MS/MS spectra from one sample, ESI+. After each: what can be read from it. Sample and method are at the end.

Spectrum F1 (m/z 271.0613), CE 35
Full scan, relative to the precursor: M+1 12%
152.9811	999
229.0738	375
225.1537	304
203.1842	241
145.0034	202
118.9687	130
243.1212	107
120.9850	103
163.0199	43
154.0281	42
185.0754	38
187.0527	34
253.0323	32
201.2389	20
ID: Tentative composition C15H11O5+. This scan alone may not settle the call. Eluted at 49.9 min.

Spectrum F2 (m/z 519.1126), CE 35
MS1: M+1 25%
272.1555	999
271.1323	972 "C17H19O3+"
273.0949	660
435.1910	344
434.1161	258
433.1194	88
477.2193	62
503.1203	59
476.1705	41
502.1689	27
ID: Tentative composition C24H23O13+. This scan alone may not settle the call. (p = 0.88). Eluted at 50.1 min.
Ranked candidates: 0.07 Pelargonidin 3-O-(6-O-malonyl-glucoside), O=C(O)CC(=O)OCC1OC(Oc2cc3c(O)cc(O)cc3[o+]c2-c2ccc(O)cc2)C(O)C(O)C1O as [M]+; 0.03 Malonylgenistin, O=C(O)CC(=O)OCC1OC(Oc2cc(O)c3c(=O)c(-c4ccc(O)cc4)coc3c2)C(O)C(O)C1O as [M+H]+; 0.90 none of these

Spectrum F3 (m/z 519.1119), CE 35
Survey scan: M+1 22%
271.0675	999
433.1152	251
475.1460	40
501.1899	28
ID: Tentative composition C24H23O13+. This scan alone may not settle the call. Eluted at 50.0 min.

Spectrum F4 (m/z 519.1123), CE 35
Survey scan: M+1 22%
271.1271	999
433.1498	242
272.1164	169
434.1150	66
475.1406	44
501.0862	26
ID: Tentative composition C24H23O13+. This scan alone may not settle the call. Some main peaks are unassigned, so the spectrum may be mixed. Eluted at 50.0 min.

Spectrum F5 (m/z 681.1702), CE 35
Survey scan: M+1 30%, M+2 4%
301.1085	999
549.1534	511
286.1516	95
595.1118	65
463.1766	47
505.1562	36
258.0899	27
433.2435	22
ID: Formula candidates: C36H29N2O12+, score 0.10. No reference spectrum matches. Eluted at 49.8 min.

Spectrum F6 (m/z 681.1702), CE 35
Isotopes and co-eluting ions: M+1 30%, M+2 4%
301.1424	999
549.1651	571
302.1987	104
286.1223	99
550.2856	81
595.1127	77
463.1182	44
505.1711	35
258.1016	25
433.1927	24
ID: Formula candidates: C36H29N2O12+, score 0.08. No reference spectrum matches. Eluted at 49.8 min.

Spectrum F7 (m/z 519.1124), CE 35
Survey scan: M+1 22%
271.0967	999 "C16H15O4+"
433.0883	245
475.1778	42
501.1088	32
ID: Tentative composition C24H23O13+. This scan alone may not settle the call. (p = 0.88). Eluted at 50.0 min.
Ranked candidates: 0.07 Pelargonidin 3-O-(6-O-malonyl-glucoside), O=C(O)CC(=O)OCC1OC(Oc2cc3c(O)cc(O)cc3[o+]c2-c2ccc(O)cc2)C(O)C(O)C1O as [M]+; 0.03 Malonylgenistin, O=C(O)CC(=O)OCC1OC(Oc2cc(O)c3c(=O)c(-c4ccc(O)cc4)coc3c2)C(O)C(O)C1O as [M+H]+; 0.90 none of these

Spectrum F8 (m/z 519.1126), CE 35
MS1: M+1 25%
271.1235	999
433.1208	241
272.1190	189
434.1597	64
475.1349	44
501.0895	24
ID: Tentative composition C24H23O13+. This scan alone may not settle the call. Some main peaks are unassigned, so the spectrum may be mixed. Eluted at 50.1 min.

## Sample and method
Listed for the study as a whole: Petroselinum crispum, blank sample
MS platform: LTQ-FT (Thermo Fisher Scientific)
Run details: cultivar: Paramount; organism: Petroselinum crispum; tissue: shoot; treatment: cultivation shelf grown
Study: LC-MS analysis of parsley
Repository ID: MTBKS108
